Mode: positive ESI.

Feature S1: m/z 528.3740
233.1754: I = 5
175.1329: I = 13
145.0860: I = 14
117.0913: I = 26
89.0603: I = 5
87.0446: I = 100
Ion C25H54NO10+, likely [M+NH4]+ of C25H50O10; structure open. Confidence 0.87. Retention 555 s.
Peak formulas, by exact mass: m/z 87.0446 C4H7O2+; m/z 89.0603 C4H9O2+; m/z 117.0913 C6H13O2+; m/z 145.0860 C7H13O3+; m/z 175.1329 C9H19O3+; m/z 233.1754 C12H25O4+

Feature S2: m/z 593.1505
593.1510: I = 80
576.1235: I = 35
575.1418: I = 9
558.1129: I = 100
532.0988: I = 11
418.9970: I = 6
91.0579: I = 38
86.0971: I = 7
Low-mass fragments fit 86.0971 C5H12N+. Tentative formulas, best first: C31H30ClN2O6S+ (74% of fragment height). Retention 558 s.

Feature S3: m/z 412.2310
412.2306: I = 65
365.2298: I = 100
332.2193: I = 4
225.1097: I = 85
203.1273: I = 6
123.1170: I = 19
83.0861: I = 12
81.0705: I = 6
Low-mass fragments fit 123.1170 C9H15+, 83.0861 C6H11+, 81.0705 C6H9+. Retention 561 s.

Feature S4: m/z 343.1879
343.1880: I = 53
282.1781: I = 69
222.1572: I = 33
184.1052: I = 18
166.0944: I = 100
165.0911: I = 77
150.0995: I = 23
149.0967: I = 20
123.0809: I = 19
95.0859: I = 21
Ion formula probably C19H28NaO4+. Retention 565 s.

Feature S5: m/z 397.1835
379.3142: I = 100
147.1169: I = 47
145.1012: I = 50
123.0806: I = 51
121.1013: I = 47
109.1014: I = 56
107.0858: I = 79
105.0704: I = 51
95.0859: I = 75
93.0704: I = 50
Low-mass fragments fit 147.1169 C11H15+, 145.1012 C11H13+, 123.0806 C8H11O+, 121.1013 C9H13+, 109.1014 C8H13+, 107.0858 C8H11+, 105.0704 C8H9+, 95.0859 C7H11+, 93.0704 C7H9+. Retention 568 s.

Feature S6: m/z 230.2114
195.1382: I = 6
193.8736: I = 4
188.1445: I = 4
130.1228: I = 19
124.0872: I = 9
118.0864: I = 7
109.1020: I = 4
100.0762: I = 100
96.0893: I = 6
Composition C13H28NO2+; not identified further. Confidence 0.96. Retention 572 s.
Peak formulas, by exact mass: m/z 100.0762 C5H10NO+; m/z 109.1020 C8H13+; m/z 118.0864 C5H12NO2+; m/z 130.1228 C7H16NO+

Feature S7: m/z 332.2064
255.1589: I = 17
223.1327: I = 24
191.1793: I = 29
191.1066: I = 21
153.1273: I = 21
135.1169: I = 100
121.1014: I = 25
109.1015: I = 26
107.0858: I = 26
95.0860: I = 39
Ion formula probably C16H30NO6+. Confidence 0.60. Retention 576 s.
Peak formulas, by exact mass: m/z 95.0860 C7H11+; m/z 107.0858 C8H11+; m/z 109.1015 C8H13+; m/z 121.1014 C9H13+; m/z 135.1169 C10H15+; m/z 153.1273 C10H17O+; m/z 191.1793 C14H23+; m/z 223.1327 C13H19O3+; m/z 255.1589 C14H23O4+ (loss of C2H7NO2)

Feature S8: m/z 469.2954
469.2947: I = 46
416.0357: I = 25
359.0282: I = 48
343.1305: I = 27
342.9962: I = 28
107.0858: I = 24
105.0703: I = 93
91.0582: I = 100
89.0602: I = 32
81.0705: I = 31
Ion formula probably C29H41O5+. Confidence 0.73. Retention 576 s.
Peak formulas, by exact mass: m/z 81.0705 C6H9+; m/z 105.0703 C8H9+; m/z 107.0858 C8H11+; m/z 469.2947 precursor

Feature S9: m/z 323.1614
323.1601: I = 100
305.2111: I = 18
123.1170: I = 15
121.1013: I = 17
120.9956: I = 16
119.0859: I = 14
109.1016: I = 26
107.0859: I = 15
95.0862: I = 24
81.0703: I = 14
Low-mass fragments fit 123.1170 C9H15+, 121.1013 C9H13+, 119.0859 C9H11+, 109.1016 C8H13+, 107.0859 C8H11+, 95.0862 C7H11+, 81.0703 C6H9+. Retention 582 s.

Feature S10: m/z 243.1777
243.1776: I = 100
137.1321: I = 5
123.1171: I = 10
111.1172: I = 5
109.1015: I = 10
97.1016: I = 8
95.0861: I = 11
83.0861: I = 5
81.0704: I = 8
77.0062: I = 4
Ion C14H27OS+, likely [M+H]+ of C14H26OS; structure open. Confidence 0.77. Retention 586 s.
Peak formulas, by exact mass: m/z 77.0062 C2H5OS+; m/z 81.0704 C6H9+; m/z 83.0861 C6H11+; m/z 95.0861 C7H11+; m/z 97.1016 C7H13+; m/z 109.1015 C8H13+; m/z 111.1172 C8H15+; m/z 123.1171 C9H15+; m/z 137.1321 C10H17+; m/z 243.1776 precursor

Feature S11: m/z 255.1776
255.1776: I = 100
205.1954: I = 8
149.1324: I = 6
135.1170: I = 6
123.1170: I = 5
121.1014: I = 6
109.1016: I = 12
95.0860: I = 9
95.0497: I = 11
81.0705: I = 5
Ion formula probably C15H27OS+. Confidence 0.76. Retention 593 s.
Peak formulas, by exact mass: m/z 81.0705 C6H9+; m/z 95.0497 C6H7O+; m/z 95.0860 C7H11+; m/z 109.1016 C8H13+; m/z 121.1014 C9H13+; m/z 123.1170 C9H15+; m/z 135.1170 C10H15+; m/z 149.1324 C11H17+; m/z 205.1954 C15H25+ (loss of H2OS); m/z 255.1776 precursor

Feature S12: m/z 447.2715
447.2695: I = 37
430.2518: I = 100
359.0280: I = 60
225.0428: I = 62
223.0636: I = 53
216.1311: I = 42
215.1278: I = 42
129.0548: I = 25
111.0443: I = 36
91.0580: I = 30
Likely siloxane background ion. This scan alone may not settle the call. Confidence 0.93. Retention 614 s.

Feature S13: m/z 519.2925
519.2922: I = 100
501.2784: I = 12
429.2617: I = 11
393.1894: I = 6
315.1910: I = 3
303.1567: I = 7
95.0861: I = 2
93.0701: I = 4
Ion C27H44NaO8+, likely [M+Na]+ of C27H44O8; structure open. Confidence 0.92. Retention 617 s.
Peak formulas, by exact mass: m/z 93.0701 C7H9+; m/z 95.0861 C7H11+; m/z 303.1567 C16H24NaO4+; m/z 393.1894 C19H30NaO7+; m/z 429.2617 C24H38NaO5+ (loss of C3H6O3); m/z 519.2922 precursor

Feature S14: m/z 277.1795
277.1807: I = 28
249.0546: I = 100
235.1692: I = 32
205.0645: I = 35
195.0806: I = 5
Composition C17H25O3+; not identified further. This scan alone may not settle the call. Much of the strong signal is not assigned to this ion. Retention 626 s.

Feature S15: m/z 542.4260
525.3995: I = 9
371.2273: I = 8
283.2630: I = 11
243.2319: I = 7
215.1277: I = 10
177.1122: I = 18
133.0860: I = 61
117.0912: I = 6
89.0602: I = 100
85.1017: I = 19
[M+NH4]+ of C27H56O9; a weak lead is CCCCCCCCCCCOCCOCCOCCOCCOCCOCCOCCOCCO or something close to it. Class: Organooxygen compounds. Confidence 0.51. Retention 635 s.
Peak formulas, by exact mass: m/z 85.1017 C6H13+; m/z 89.0602 C4H9O2+; m/z 117.0912 C6H13O2+; m/z 133.0860 C6H13O3+; m/z 177.1122 C8H17O4+; m/z 215.1277 C11H19O4+; m/z 243.2319 C15H31O2+; m/z 283.2630 C18H35O2+; m/z 371.2273 C16H35O9+; m/z 525.3995 C27H57O9+ (loss of NH3)
Structure candidates for C27H56O9 [M+NH4]+, most likely first: 0.51 CCCCCCCCCCCOCCOCCOCCOCCOCCOCCOCCOCCO; 0.49 not listed

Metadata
Source given for the study: environmental samples
Acquired on: Q Exactive
Method: C18 reverse phase, Q Exactive
Material: seawater dissolved organic matter
Depth (m): 10
Extract: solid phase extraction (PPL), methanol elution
Setting: reef
Study: DOM samples from Aruba 2019
Keywords: dissolved organic matter
